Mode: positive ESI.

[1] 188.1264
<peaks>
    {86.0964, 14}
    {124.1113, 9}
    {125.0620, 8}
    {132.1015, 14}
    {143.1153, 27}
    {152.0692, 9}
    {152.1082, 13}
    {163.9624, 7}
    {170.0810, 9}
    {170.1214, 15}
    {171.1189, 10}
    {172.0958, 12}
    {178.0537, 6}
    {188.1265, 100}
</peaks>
Neutral losses: CH2O2 + H2O to 124.1113. Fragments with one fitting formula: 86.0964 C5H12N+. Possible markers: 86.0964 (leucine or isoleucine immonium). tR 0.7 min.

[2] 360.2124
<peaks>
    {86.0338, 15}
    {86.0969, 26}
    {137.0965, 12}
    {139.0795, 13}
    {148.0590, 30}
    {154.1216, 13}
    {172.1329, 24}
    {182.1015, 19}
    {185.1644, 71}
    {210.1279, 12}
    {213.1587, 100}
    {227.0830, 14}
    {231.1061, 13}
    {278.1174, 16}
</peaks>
Fragments with one fitting formula: 137.0965 C9H13O+, 86.0969 C5H12N+. Possible markers: 86.0969 (leucine or isoleucine immonium). tR 1.1 min.

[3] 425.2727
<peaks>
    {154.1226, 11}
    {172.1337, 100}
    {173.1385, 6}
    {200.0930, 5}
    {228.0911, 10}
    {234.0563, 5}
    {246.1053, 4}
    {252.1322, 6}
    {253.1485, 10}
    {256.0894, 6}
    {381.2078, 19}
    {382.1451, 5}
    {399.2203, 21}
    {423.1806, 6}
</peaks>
Fragments with one fitting formula: 172.1337 C9H18NO2+, 154.1226 C9H16NO+. tR 1.3 min.

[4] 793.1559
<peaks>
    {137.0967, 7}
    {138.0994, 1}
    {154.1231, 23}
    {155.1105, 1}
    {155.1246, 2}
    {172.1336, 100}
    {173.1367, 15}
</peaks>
Fragments with one fitting formula: 172.1336 C9H18NO2+, 154.1231 C9H16NO+, 137.0967 C9H13O+. tR 1.2 min.

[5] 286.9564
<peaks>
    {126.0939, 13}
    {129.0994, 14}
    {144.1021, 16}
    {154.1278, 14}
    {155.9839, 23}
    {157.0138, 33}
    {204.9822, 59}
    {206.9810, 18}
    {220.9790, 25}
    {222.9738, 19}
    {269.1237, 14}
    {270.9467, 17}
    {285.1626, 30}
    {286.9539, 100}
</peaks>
No confident match or formula. tR 1.0 min.

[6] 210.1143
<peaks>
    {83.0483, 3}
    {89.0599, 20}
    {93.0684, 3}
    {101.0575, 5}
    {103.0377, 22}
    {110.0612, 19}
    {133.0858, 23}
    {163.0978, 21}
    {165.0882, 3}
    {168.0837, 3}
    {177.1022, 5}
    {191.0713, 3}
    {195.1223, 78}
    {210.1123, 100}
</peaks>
Fragments with one fitting formula: 133.0858 C6H13O3+, 89.0599 C4H9O2+. Possible markers: 133.0858 (polyethylene glycol unit), 89.0599 (polyethylene glycol unit). tR 0.8 min.

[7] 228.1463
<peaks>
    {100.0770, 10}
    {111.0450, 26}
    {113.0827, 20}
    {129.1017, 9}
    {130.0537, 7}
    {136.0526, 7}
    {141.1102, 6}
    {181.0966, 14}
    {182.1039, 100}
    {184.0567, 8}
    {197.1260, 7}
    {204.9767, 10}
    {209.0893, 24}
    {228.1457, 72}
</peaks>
Neutral losses: C2H6O to 182.1039. Fragments with one fitting formula: 113.0827 C4H9N4+. tR 0.6 min.

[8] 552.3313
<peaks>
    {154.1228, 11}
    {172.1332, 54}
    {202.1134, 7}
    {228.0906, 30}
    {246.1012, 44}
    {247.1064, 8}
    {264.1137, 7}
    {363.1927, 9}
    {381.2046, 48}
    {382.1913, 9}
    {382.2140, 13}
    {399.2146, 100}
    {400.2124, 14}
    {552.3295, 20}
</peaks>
Fragments with one fitting formula: 172.1332 C9H18NO2+, 154.1228 C9H16NO+. tR 1.2 min.

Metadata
Source: Homo sapiens
MS platform: maXis impact HD
Material: stool (fecal swab)
Extract: 90% ethanol-water
Method: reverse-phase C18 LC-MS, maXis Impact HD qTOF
Data set: American Gut Phase 1 - Metabolomics
